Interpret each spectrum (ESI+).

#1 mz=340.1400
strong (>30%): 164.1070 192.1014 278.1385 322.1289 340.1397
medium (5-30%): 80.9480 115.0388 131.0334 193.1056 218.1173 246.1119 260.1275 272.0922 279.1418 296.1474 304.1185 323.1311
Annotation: Best ion formula, uncertain: C16H22NO7+. tR 0.4 min.
Assigned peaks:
  340.1397: C16H22NO7+ (precursor)
  322.1289: C16H20NO6+ loss of H2O
  304.1185: C16H18NO5+ loss of 2 H2O
  296.1474: C15H22NO5+ loss of CO2
  278.1385: C15H20NO4+ loss of CH2O3
  272.0922: C15H14NO4+ loss of CH8O3
  260.1275: C15H18NO3+ loss of CH4O4
  246.1119: C14H16NO3+ loss of C2H6O4
  218.1173: C13H16NO2+
  192.1014: C11H14NO2+
  164.1070: C10H14NO+
  131.0334: C5H7O4+
  115.0388: C5H7O3+

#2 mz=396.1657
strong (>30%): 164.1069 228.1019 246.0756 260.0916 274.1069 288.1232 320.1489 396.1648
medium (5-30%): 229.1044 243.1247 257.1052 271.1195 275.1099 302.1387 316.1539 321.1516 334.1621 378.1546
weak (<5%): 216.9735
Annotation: Best ion formula, uncertain: C19H26NO8+. tR 0.6 min.
Assigned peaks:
  396.1648: C19H26NO8+ (precursor)
  378.1546: C19H24NO7+ loss of H2O
  320.1489: C17H22NO5+ loss of C2H4O3
  316.1539: C18H22NO4+ loss of CH4O4
  302.1387: C17H20NO4+ loss of C2H6O4
  288.1232: C16H18NO4+
  274.1069: C15H16NO4+
  271.1195: C16H17NO3+•
  260.0916: C14H14NO4+
  246.0756: C13H12NO4+
  243.1247: C15H17NO2+•
  228.1019: C14H14NO2+
  164.1069: C10H14NO+

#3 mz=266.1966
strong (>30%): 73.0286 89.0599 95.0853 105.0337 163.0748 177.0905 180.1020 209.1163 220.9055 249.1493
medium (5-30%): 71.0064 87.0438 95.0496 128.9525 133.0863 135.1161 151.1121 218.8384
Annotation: Small ions: 133.0863 C6H13O3+, 89.0599 C4H9O2+. Possible markers: 133.0863 (polyethylene glycol unit), 89.0599 (polyethylene glycol unit). No formula scored well. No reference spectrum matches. tR 2.1 min.

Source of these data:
Organism or sample type: Homo sapiens
Mass spectrometer: Q Exactive
Run details: method: C18 reverse phase, positive ESI, Q Exactive; extract: ethanol-water (9:1)
